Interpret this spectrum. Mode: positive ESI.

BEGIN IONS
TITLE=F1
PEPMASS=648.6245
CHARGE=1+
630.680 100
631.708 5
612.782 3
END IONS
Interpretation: Ion formula C42H82NO3+; adduct and structure open. A better scan would help confirm this. Much of the strong signal is not assigned to this ion. Retention time: 3835 s.

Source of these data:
Organism or sample type: Homo sapiens
Acquired on: LTQ Orbitrap Velos
Preparation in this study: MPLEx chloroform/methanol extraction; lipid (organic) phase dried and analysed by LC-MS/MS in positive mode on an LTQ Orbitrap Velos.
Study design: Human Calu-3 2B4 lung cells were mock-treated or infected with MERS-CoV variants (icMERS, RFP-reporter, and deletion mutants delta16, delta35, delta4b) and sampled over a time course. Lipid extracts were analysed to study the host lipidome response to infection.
Sample: time: 7 hours; material: Calu-3 2B4 cells; treatment: MERS-CoV expressing RFP infection; method: lipidomics, positive mode
Dataset: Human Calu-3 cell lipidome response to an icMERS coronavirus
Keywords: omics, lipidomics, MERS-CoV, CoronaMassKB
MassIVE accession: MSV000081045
